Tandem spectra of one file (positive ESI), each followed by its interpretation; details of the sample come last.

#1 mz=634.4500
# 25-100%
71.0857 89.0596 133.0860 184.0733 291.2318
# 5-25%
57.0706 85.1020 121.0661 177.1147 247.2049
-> Unknown. RT = 318 s

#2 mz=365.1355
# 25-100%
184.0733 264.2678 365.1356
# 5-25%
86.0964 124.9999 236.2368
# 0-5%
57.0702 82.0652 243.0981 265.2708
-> Not annotated. RT = 313 s

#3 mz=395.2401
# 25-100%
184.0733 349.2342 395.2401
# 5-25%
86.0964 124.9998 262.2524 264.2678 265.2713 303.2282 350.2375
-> Neutral losses: CH2O2 to 349.2342. RT = 315 s

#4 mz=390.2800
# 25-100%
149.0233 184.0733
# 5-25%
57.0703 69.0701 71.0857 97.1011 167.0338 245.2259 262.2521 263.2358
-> No annotation. RT = 315 s

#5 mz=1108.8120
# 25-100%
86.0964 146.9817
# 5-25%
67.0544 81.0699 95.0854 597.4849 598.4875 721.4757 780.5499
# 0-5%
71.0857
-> Unknown. RT = 332 s

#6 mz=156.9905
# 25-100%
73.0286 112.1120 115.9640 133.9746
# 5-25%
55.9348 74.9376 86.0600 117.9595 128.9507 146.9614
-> Likely inorganic or metal-containing ion. This scan alone may not settle the call. Estimated probability 0.78. RT = 310 s

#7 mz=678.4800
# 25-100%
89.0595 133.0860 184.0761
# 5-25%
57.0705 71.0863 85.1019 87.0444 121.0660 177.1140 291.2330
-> No confident match or formula. RT = 309 s

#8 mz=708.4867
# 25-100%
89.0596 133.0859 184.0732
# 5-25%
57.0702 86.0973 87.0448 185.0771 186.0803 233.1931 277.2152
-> Unassigned. RT = 313 s

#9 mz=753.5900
# 25-100%
86.0964 [C5H12N+] 146.9816 [C2H5NaO4P+] 184.0733 361.2737 570.5215
# 5-25%
57.0702 [C4H9+] 67.0544 [C5H7+] 95.0854 [C7H11+] 392.2936 694.5104 [C38H74NNaO6P+ (C3H9N lost)]
-> Composition C41H83N2NaO6P+; not identified further. Class: Sphingolipids. This scan alone may not settle the call. Estimated probability 0.95. RT = 333 s

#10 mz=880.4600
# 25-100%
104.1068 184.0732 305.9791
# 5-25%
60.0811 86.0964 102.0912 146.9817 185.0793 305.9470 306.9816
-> Not annotated. RT = 314 s

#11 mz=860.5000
# 25-100%
86.0963 [C5H12N+] 184.0734 283.9976
# 5-25%
95.0861 [C7H11+] 104.1076 [C5H14NO+] 146.9831 268.0081 269.0059 286.0018 502.3386 [C26H48NO8+]
-> Ion formula probably C38H81NNaO14P2+. This ion alone may not settle the call. Estimated probability 0.54. RT = 308 s

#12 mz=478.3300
# 25-100%
86.0964 [C5H12N+] 163.0173 184.0758 [C12H10NO+] 339.2898 [C21H39O3+ (C3H10NO3P lost)] 478.3308 [C24H49NO6P+ (precursor)]
# 5-25%
57.0706 [C4H9+] 85.1020 [C6H13+] 104.1075 [C5H14NO+] 125.0008 [C2H6O4P+] 419.2634
-> Ion formula probably C24H49NO6P+. This ion alone may not settle the call. Estimated probability 0.79. RT = 309 s

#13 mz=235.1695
# 25-100%
179.1065 [C11H15O2+ (C4H8 lost)] 235.1688 [C15H23O2+ (precursor)]
# 5-25%
57.0702 [C4H9+ (C11H14O2 lost)]
# 0-5%
55.9351 123.0453 172.9774 180.1125 183.9151 213.9225
-> Ion C15H23O2+, likely [M+H]+ of C15H22O2; structure open. This scan alone may not settle the call. Estimated probability 0.80. RT = 308 s.
Candidates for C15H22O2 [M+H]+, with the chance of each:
  3,5-Ditert-butyl-4-hydroxybenzaldehyde, CC(C)(C)c1cc(C=O)cc(C(C)(C)C)c1O (0.20)
  Petasol, C=C(C)C1CC2(C)C(=CC1=O)CCC(O)C2C (0.15)
  3,5-Di-tert-butylsalicylaldehyde, CC(C)(C)c1cc(C=O)c(O)c(C(C)(C)C)c1 (0.06)
  none of these (0.59)

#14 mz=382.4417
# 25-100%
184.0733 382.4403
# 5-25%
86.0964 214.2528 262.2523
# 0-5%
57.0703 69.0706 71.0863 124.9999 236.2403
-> No annotation. RT = 329 s

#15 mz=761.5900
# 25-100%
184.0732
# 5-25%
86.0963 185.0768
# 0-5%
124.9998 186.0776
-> Probably PC 34:1, C42H82NO8P, as [M+H]+. What was isolated is the M+1 isotope of that ion. Estimated probability 0.87. RT = 332 s

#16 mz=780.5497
# 25-100%
86.0964 [C5H12N+] 146.9817 184.0733 [C5H15NO4P+]
# 5-25%
57.0703 [C4H9+] 67.0544 [C5H7+] 71.0857 [C5H11+] 81.0699 [C6H9+] 95.0854 [C7H11+] 597.4841 598.4867
-> Ion formula probably C44H79NO8P+. Class: Glycerophospholipids. Estimated probability 0.69. RT = 330 s

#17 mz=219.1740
# 25-100%
219.1740 [C15H23O+ (precursor)]
# 5-25%
57.0702 [C4H9+ (C11H14O lost)] 163.1117 [C11H15O+ (C4H8 lost)]
# 0-5%
89.0604 133.1027 155.9355 158.0829 159.0865 161.1342 203.1457
-> Ion C15H23O+, likely [M+H]+ of C15H22O; structure open. This scan alone may not settle the call. Estimated probability 0.87. RT = 315 s.
Candidates, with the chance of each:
  3,5-Di-tert-butylbenzaldehyde, CC(C)(C)c1cc(C=O)cc(C(C)(C)C)c1 as [M+H]+ (0.25)
  C=C1C=C(C(C)(C)C)C(=O)C(C(C)(C)C)=C1 as [M+H]+ (0.12)
  3,5-Di-tert-butyl-4-hydroxybenzyl alcohol, CC(C)(C)c1cc(CO)cc(C(C)(C)C)c1O as [M+H-H2O]+ (0.03)
  none of these (0.60)

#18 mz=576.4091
# 25-100%
57.0703 [C4H9+] 89.0596 [C4H9O2+] 121.0647 [C8H9O+] 133.0859 [C6H13O3+] 277.2152 [C18H29O2+]
# 5-25%
87.0439 [C4H7O2+] 147.0824 165.0908 [C10H13O2+] 177.1120 [C8H17O4+] 233.1897 [C16H25O+]
-> [M+NH4]+ of C30H54O9; best candidate, uncertain: Anapoe-X-114, CC(C)(C)CC(C)(C)c1ccc(OCCOCCOCCOCCOCCOCCOCCOCCO)cc1. Estimated probability 0.53. RT = 313 s.
Candidates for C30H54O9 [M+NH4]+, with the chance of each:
  Anapoe-X-114, CC(C)(C)CC(C)(C)c1ccc(OCCOCCOCCOCCOCCOCCOCCOCCO)cc1 (0.53)
  CCCCCCCCc1ccc(OCCOCCOCCOCCOCCOCCOCCOCCO)cc1 (0.11)
  none of these (0.36)

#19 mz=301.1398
# 25-100%
301.1399 [C16H22NaO4+ (precursor)]
# 5-25%
113.0605 [C6H9O2+ (C10H13NaO2 lost)] 121.1021 [C9H13+ (C7H9NaO4 lost)]
# 0-5%
57.0707 [C4H9+] 69.0706 [C5H9+] 81.0704 [C6H9+] 95.0861 [C7H11+] 109.1019 [C8H13+ (C8H9NaO4 lost)] 265.2186 285.2220
-> Ion C16H22NaO4+, likely [M+Na]+ of C16H22O4; structure open. This scan alone may not settle the call. Estimated probability 0.75. RT = 318 s

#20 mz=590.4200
# 25-100%
71.0858 [C5H11+] 89.0596 133.0859 278.1939 291.2310 [C19H31O2+]
# 5-25%
87.0449 [C4H7O2+] 121.0662 165.0925 177.1141 247.2086
-> [M+NH4]+ of C31H56O9; a weak lead is CCCCCCCCCc1ccc(OCCOCCOCCOCCOCCOCCOCCOCCO)cc1 or something close to it. Class: Phenol ethers. Estimated probability 0.53. RT = 311 s.
Candidates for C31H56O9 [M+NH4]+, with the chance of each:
  CCCCCCCCCc1ccc(OCCOCCOCCOCCOCCOCCOCCOCCO)cc1 (0.42)
  CCCCCCC(C)(C)c1ccc(OCCOCCOCCOCCOCCOCCOCCOCCO)cc1 (0.07)
  CCC(C)CCC(CC)c1ccc(OCCOCCOCCOCCOCCOCCOCCOCCO)cc1 (0.03)
  none of these (0.48)

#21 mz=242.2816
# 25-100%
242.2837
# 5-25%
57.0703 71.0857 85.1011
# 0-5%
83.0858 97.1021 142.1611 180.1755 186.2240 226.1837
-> Not annotated. RT = 332 s

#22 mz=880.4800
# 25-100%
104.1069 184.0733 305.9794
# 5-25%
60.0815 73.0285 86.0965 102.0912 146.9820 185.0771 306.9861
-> Unknown. RT = 325 s

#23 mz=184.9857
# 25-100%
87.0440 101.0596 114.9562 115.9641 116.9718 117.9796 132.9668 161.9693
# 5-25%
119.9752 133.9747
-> Likely inorganic or metal-containing ion. Estimated probability 0.80. RT = 329 s

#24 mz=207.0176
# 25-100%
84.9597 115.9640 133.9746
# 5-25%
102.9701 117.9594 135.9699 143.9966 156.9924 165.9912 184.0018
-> Likely inorganic or metal-containing ion. Estimated probability 0.80. RT = 315 s

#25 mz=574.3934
# 25-100%
71.0857 [C5H11+] 73.0286 [C3H5O2+] 89.0596 [C4H9O2+] 121.0648 [C8H9O+] 133.0859 [C6H13O3+] 291.2313 [C19H31O2+]
# 5-25%
85.1011 [C6H13+] 165.0907 [C10H13O2+] 247.2047 [C17H27O+] 403.2322 [C20H35O8+ (C10H21NO lost)]
-> [M+NH4]+ of C30H52O9; a weak lead is CCCCCCCCCc1ccc(OCCOCCOCCOCCOCCOCCOCCC(=O)O)cc1 or something close to it. Estimated probability 0.52. RT = 329 s.
Candidates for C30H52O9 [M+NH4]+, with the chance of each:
  CCCCCCCCCc1ccc(OCCOCCOCCOCCOCCOCCOCCC(=O)O)cc1 (0.21)
  CCCCCCCCCc1ccc(OCCOCCOCCOCCOCCOCCOCCOC=O)cc1 (in silico) (0.05)
  none of these (0.74)

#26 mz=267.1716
# 25-100%
98.9841 [H4O4P+ (C12H24 lost)]
# 5-25%
155.0465 [C4H12O4P+ (C8H16 lost)] 186.1123
# 0-5%
73.0285 101.0595 172.0964 220.9058
-> [M+H]+ of C12H27O4P; best candidate, uncertain: Tributyl phosphate, CCCCOP(=O)(OCCCC)OCCCC. Class: Organic phosphoric acids and derivatives. Estimated probability 0.64. RT = 307 s.
Candidates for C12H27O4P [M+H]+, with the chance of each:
  Tributyl phosphate, CCCCOP(=O)(OCCCC)OCCCC (0.64)
  Triisobutyl phosphate, CC(C)COP(=O)(OCC(C)C)OCC(C)C (0.04)
  none of these (0.32)

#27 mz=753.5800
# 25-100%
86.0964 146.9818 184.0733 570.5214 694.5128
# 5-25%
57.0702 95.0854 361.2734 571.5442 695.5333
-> No confident match or formula. RT = 323 s

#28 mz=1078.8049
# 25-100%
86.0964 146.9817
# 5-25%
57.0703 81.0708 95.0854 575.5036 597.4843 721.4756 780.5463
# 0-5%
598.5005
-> Not annotated. RT = 324 s

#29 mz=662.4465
# 25-100%
73.0285 [C3H5O2+] 89.0596 [C4H9O2+]
# 5-25%
57.0703 [C4H9+] 71.0857 [C5H11+] 85.1011 [C6H13+] 121.0662 133.0859 [C6H13O3+] 184.0733 [C9H12O4+•] 247.2092 291.2309 [C19H31O2+]
-> Ion C34H64NO11+, likely [M+NH4]+ of C34H60O11; structure open. Class: Benzene and substituted derivatives. Estimated probability 0.88. RT = 328 s.
Candidates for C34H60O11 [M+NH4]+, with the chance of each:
  CCCCCCCCCc1ccc(OCCOCCOCCOCCOCCOCCOCCOCCOCCOC=O)cc1 (in silico) (0.14)
  CCCCCCCCCc1ccc(OCCOCCOCCOCCOCCOCCOCCOCCOCCC(=O)O)cc1 (0.13)
  CCCCCCCCCc1ccc(OCCOCCOCCOCCOCCOCCOCCOCCOCC(=O)OC)cc1 (0.05)
  none of these (0.68)

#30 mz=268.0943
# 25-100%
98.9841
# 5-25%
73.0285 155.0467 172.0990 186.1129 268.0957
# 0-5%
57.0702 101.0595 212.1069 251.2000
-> Ranked ion formulas (unconfirmed): C9H19NO6P+ (score 0.41, explains 69%). RT = 306 s

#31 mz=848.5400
# 25-100%
86.0964 [C5H12N+] 146.9817 [C2H5NaO4P+] 184.0733
# 5-25%
185.0766
# 0-5%
124.9998
-> Ion formula probably C45H80NNaO10P+. This ion alone may not settle the call. Estimated probability 0.79. RT = 327 s

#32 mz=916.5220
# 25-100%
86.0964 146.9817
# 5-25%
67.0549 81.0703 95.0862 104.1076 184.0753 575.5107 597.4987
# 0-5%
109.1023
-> Unknown. RT = 312 s

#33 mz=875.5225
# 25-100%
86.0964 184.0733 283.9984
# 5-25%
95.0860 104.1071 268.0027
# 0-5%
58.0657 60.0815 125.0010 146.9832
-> Unassigned. RT = 309 s

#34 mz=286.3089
# 25-100%
57.0703 [C4H9+] 71.0857 [C5H11+] 85.1012 [C6H13+] 286.3095 [C18H40NO+ (precursor)]
# 5-25%
69.0704 [C5H9+] 95.0861 [C7H11+ (C11H29NO lost)] 165.1153 235.8985 251.2033 263.8942
-> Ion formula probably C18H40NO+. This scan alone may not settle the call. Estimated probability 0.66. RT = 311 s

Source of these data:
Acquired on: Q Exactive
Preparation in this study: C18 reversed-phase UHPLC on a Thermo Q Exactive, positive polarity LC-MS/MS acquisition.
Method: C18 RP-UHPLC, positive mode, Q Exactive
Run type: standard
Study: ONR HumanStudy
Repository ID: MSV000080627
